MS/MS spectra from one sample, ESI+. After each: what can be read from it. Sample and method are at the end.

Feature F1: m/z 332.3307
102.094|0.028
118.975|0.031
119.050|0.057
120.052|0.029
133.090|0.031
137.004|0.012
155.035|0.011
165.055|0.017
180.072|0.037
195.141|0.020
229.109|0.033
231.087|0.016
232.019|0.030
240.267|0.954 [C16H34N+]
241.271|0.177
242.271|0.018
275.093|0.021
276.187|0.018
290.213|0.017
291.159|0.026
301.185|0.024
309.171|0.069
327.193|0.016
332.331|1.000 [C23H42N+ (precursor)]
Benzyl-dimethyl-tetradecylammonium, CCCCCCCCCCCCCC[N+](C)(C)Cc1ccccc1 or a close isomer (C23H42N, [M]+). This scan alone may not settle the call. Observed at 6.5 min.
Chance of each structure for C23H42N [M]+: Benzyl-dimethyl-tetradecylammonium, CCCCCCCCCCCCCC[N+](C)(C)Cc1ccccc1: 0.90 | not listed: 0.10

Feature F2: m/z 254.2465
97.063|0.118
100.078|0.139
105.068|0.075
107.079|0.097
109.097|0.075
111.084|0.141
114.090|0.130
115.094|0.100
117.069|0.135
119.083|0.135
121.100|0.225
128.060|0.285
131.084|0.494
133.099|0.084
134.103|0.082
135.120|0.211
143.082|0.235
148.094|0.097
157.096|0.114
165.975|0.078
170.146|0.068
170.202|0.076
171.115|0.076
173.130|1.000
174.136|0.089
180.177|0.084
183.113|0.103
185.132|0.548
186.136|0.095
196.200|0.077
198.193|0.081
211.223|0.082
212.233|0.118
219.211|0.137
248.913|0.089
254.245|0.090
Ion formula probably C16H32NO+. This scan alone may not settle the call. Some main peaks are unassigned, so the spectrum may be mixed. Observed at 6.7 min.

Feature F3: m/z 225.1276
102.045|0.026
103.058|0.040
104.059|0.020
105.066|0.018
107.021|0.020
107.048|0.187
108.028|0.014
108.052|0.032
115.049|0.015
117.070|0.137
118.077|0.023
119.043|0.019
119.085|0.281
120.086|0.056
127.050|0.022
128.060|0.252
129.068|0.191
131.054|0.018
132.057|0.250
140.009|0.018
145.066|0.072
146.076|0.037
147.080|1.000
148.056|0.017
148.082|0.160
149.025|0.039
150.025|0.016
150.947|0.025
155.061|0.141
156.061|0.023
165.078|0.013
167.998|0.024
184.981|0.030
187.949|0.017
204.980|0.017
Formula candidates: C16H17O+ 0.92. Assuming C16H17O+: main product ions: 147.080 C10H11O+, 145.066 C10H9O+, 119.085 C9H11+, 117.070 C9H9+. Mass differences fit C6H6 to 147.080. Observed at 6.8 min.

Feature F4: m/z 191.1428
105.067|0.073
107.048|0.088 [C7H7O+]
107.083|0.023
108.060|0.032
111.065|0.025
115.056|0.047
117.067|0.020
119.053|0.047
119.085|0.117 [C9H11+]
120.053|0.020
121.100|0.035
122.120|0.036
131.048|0.021
131.086|0.023 [C10H11+]
133.065|0.109 [C9H9O+]
133.106|0.028
135.079|0.061
135.116|0.072 [C10H15+]
145.062|0.028
145.077|0.018
147.079|0.182 [C10H11O+]
147.119|0.029
148.086|0.030
149.083|0.020
150.094|0.019
158.073|0.025
160.084|0.022
161.098|0.192
163.114|0.089
165.119|0.026
167.142|0.025
175.110|0.263 [C12H15O+]
175.147|0.026
176.118|0.045
189.108|0.025
191.142|1.000 [C13H19O+ (precursor)]
Ion formula probably C13H19O+. This spectrum alone may not be enough to confirm it. Observed at 6.8 min.

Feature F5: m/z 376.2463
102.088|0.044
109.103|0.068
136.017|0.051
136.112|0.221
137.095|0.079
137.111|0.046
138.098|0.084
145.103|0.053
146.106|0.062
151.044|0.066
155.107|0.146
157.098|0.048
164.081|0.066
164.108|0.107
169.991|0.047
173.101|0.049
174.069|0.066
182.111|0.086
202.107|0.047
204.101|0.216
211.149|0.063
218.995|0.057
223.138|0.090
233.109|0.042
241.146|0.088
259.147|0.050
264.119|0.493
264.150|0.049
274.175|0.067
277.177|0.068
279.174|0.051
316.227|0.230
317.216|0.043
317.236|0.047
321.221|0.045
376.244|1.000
Mass differences fit C2H4O2 to 316.227. Small ions: 164.108 C10H14NO+, 136.112 C9H14N+. Observed at 6.9 min.

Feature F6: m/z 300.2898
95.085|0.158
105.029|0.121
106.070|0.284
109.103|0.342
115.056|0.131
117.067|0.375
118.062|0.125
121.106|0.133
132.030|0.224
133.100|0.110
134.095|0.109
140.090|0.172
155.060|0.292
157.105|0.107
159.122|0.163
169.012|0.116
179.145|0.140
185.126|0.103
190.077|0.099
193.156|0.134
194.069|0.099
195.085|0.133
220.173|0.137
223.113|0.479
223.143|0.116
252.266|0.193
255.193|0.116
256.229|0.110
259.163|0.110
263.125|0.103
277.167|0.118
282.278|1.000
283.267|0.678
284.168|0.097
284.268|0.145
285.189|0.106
Composition C18H38NO2+; not identified further. Some main peaks are unassigned, so the spectrum may be mixed. Observed at 6.9 min.

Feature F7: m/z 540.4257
101.025|0.012
102.027|0.015
102.091|0.114 [C5H12NO+]
109.101|0.013
113.895|0.012
123.117|0.113 [C9H15+]
123.142|0.015
128.107|0.023
169.984|0.013
207.142|0.029
221.148|0.014
226.041|0.010
246.237|0.010
268.072|0.011
268.946|0.011
281.207|0.111
283.264|0.360 [C18H35O2+]
284.266|0.054
300.292|0.036
312.179|0.014
312.202|0.014
340.267|0.014
340.320|1.000 [C21H42NO2+]
341.324|0.216
342.323|0.041
343.212|0.013
355.286|0.013
366.335|0.060 [C23H44NO2+]
367.127|0.012
367.350|0.013
422.409|0.022
423.405|0.014
444.193|0.011
457.345|0.015
458.376|0.020
540.425|0.197 [C31H58NO6+ (precursor)]
Ion C31H58NO6+, likely [M+H]+ of C31H57NO6; structure open. Observed at 6.9 min.
Chance of each structure for C31H57NO6 [M+H]+: CCCCCCCCCCCCCCCC(=O)OCCN1C(C)(C)CC(OC(=O)CCC(=O)O)CC1(C)C (in silico): 0.23 | not listed: 0.77

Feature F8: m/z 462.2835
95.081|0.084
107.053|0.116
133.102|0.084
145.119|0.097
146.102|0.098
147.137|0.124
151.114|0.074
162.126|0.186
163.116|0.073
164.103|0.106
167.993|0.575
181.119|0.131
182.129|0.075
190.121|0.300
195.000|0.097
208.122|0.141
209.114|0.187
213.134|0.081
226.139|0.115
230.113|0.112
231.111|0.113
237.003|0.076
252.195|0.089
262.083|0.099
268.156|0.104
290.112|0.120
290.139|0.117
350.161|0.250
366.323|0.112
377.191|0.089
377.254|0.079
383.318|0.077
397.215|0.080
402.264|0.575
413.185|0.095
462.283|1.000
Mass differences fit C2H4O2 to 402.264. Small ions: 147.137 C8H19O2+, 133.102 C10H13+. Observed at 7.0 min.

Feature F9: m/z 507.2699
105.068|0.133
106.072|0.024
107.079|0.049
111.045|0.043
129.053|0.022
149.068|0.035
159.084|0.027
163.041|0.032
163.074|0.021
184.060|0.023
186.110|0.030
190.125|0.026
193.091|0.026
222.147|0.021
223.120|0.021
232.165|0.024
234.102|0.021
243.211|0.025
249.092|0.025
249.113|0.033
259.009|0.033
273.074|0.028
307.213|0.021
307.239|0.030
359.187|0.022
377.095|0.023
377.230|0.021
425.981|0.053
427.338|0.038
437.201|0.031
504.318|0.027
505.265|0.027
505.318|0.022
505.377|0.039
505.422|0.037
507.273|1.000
Ion formula probably C29H40NaO6+. This ion alone may not settle the call. Observed at 7.1 min.

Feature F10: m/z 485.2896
103.046|0.113
105.069|0.186 [C8H9+]
111.079|0.068
119.085|0.066 [C9H11+]
125.092|0.057
127.074|0.074 [C7H11O2+]
129.070|0.068 [C10H9+]
129.089|0.077
132.067|0.079
133.100|1.000 [C10H13+]
134.103|0.181
136.036|0.059
139.120|0.069
149.102|0.308
150.100|0.113
153.090|0.122 [C9H13O2+]
167.105|0.066 [C10H15O2+]
167.990|0.081
171.104|0.101
173.020|0.087
174.062|0.076
190.110|0.072
192.999|0.089
206.133|0.066
207.115|0.081 [C16H15+]
219.110|0.058
249.109|0.073
261.158|0.063
313.205|0.060
317.096|0.089
317.205|0.094
322.021|0.058
353.132|0.063
380.079|0.140
388.284|0.062
438.198|0.059
Likely CCCc1ccc(C2OC(C(O)CO)C3OC(c4ccc(CCC)cc4)OC(CCC)C3O2)cc1 (C29H40O6, [M+H]+). This scan alone may not settle the call. Observed at 7.1 min.
Chance of each structure for C29H40O6 [M+H]+: CCCc1ccc(C2OC(C(O)CO)C3OC(c4ccc(CCC)cc4)OC(CCC)C3O2)cc1: 0.79 | not listed: 0.21

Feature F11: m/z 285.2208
95.087|0.061
97.061|0.289
105.073|0.186
109.060|0.060
109.100|0.093 [C8H13+]
117.063|0.095
117.116|0.068
121.099|0.063
123.077|0.054
129.068|0.115
131.083|0.099
133.101|1.000 [C10H13+]
134.104|0.273
138.127|0.053
141.072|0.069
145.099|0.412
146.101|0.048
147.118|0.173 [C11H15+]
148.122|0.068
153.063|0.050
157.104|0.067
166.078|0.073
166.988|0.055
171.112|0.065
183.115|0.048
186.135|0.060
187.149|0.071 [C14H19+]
189.161|0.078
201.205|0.078
214.074|0.070
225.229|0.058
243.176|0.431 [C17H23O+]
243.232|0.071
244.172|0.048
246.165|0.055
269.084|0.073
Ion C20H29O+, likely [M+H]+ of C20H28O; structure open. Likely class: Prenol lipids. Observed at 7.1 min.
Chance of each structure for C20H28O [M+H]+: 3,4-didehydro retinol, CC(C=CC1=C(C)C=CCC1(C)C)=CC=CC(C)=CCO: 0.49 | C=C1CCC2C3CCC4=CC(=O)C(C)CC4C3CCC12C: 0.04 | not listed: 0.47

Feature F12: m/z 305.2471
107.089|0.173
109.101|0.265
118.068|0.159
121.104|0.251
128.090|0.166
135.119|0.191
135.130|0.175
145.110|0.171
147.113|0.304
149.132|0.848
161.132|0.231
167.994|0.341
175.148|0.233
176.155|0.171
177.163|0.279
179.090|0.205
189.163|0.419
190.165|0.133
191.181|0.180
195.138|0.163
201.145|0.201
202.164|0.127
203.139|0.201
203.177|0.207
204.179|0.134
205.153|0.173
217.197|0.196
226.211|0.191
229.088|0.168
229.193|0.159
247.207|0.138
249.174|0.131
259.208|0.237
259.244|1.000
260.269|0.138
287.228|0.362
Composition C20H33O2+; not identified further. Some main peaks are unassigned, so the spectrum may be mixed. Observed at 7.4 min.

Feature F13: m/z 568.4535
95.082|0.031
101.068|0.013
102.092|0.081 [C5H12NO+]
118.086|0.012
123.116|0.187 [C9H15+]
124.124|0.020
128.109|0.013
177.126|0.015
213.153|0.010
263.133|0.011
310.836|0.010
311.295|0.384 [C20H39O2+]
312.299|0.068
313.302|0.018
322.183|0.015
328.322|0.040
329.326|0.011
348.325|0.014
368.353|1.000 [C23H46NO2+]
369.358|0.219
369.428|0.010
370.364|0.038
394.232|0.011
394.368|0.045 [C25H48NO2+]
395.370|0.023
503.202|0.012
568.458|0.131 [C33H62NO6+ (precursor)]
Ion C33H62NO6+, likely [M+H]+ of C33H61NO6; structure open. Observed at 7.4 min.
Chance of each structure for C33H61NO6 [M+H]+: CCCCCCCCCCCCCCCCCC(=O)OCCN1C(C)(C)CC(OC(=O)CCC(=O)O)CC1(C)C (in silico): 0.21 | not listed: 0.79

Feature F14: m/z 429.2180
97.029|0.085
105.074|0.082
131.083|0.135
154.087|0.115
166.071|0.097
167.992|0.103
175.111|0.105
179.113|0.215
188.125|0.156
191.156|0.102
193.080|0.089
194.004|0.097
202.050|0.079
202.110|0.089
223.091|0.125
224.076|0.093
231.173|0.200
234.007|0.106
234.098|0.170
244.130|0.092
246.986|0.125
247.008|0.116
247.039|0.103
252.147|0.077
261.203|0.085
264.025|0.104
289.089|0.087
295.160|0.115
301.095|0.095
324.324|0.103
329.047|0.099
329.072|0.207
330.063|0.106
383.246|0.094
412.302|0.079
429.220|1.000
Ion formula probably C30H30NaO+. This ion alone may not settle the call. Some main peaks are unassigned, so the spectrum may be mixed. Observed at 7.4 min.

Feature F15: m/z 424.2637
103.069|0.040
105.069|1.000 [C8H9+]
106.075|0.081
107.049|0.043 [C7H7O+]
119.049|0.038
120.970|0.032
121.009|0.043
147.077|0.045
157.032|0.037
169.040|0.034
175.000|0.032
179.073|0.035
181.101|0.035
184.069|0.041
191.127|0.034
193.175|0.036
207.173|0.035
213.078|0.032
223.045|0.066
223.092|0.090
224.049|0.039
225.123|0.108
232.107|0.046
241.103|0.031
251.111|0.044
251.144|0.267 [C18H19O+]
254.975|0.032
256.026|0.120
265.122|0.031
318.084|0.047
329.190|0.098 [C24H25O+]
330.193|0.031
366.329|0.037
378.360|0.047
381.207|0.036
422.395|0.039
Ion C30H34NO+, likely [M+NH4]+ of C30H30O; structure open. This scan alone may not settle the call. Observed at 7.5 min.
Chance of each structure for C30H30O [M+NH4]+: 2,4,5-tris(1-phenylethyl)phenol, CC(c1ccccc1)c1cc(C(C)c2ccccc2)c(C(C)c2ccccc2)cc1O: 0.16 | 2,3,6-tris(1-phenylethyl)phenol, CC(c1ccccc1)c1ccc(C(C)c2ccccc2)c(C(C)c2ccccc2)c1O: 0.14 | 2,4,6-tris(1-phenylethyl)phenol, CC(c1ccccc1)c1cc(C(C)c2ccccc2)c(O)c(C(C)c2ccccc2)c1: 0.11 | 2,3,5-tris(1-phenylethyl)phenol, CC(c1ccccc1)c1cc(O)c(C(C)c2ccccc2)c(C(C)c2ccccc2)c1: 0.04 | 3,4,5-tris(1-phenylethyl)phenol, CC(c1ccccc1)c1cc(O)cc(C(C)c2ccccc2)c1C(C)c1ccccc1: 0.03 | not listed: 0.52

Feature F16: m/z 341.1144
95.082|0.039
103.128|0.054
115.084|0.036
118.065|0.034
119.072|0.037
121.102|0.036
124.021|0.092 [C6H6NS+]
125.025|0.038
132.082|0.312
135.116|0.034
136.016|0.022
139.091|0.030
147.083|0.047
167.992|0.040
174.127|0.025
175.133|0.094
176.141|0.041
187.113|0.028
191.187|0.042
206.095|0.070 [C15H12N+]
213.194|0.020
214.224|0.037
226.054|0.019
243.139|0.031
258.906|0.021
259.035|1.000 [C13H11N2S2+]
260.041|0.216
261.030|0.098
265.155|0.022
281.247|0.023
282.276|0.036
308.287|0.023
322.168|0.017
325.249|0.031
339.175|0.035
Ion C19H21N2S2+, likely [M+H]+ of C19H20N2S2; structure open. This scan alone may not settle the call. Observed at 7.5 min.

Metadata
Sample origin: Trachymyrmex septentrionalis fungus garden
Mass spectrometer: maXis
Preparation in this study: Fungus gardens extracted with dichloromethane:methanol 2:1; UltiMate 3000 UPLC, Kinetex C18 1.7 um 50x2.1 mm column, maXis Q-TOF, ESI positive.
This injection: material: fungus garden; extract: dichloromethane-methanol 2:1; method: reverse phase C18, ESI positive, maXis Q-TOF; latitude and longitude as deposited: 34.92 N, 79.35 W
Data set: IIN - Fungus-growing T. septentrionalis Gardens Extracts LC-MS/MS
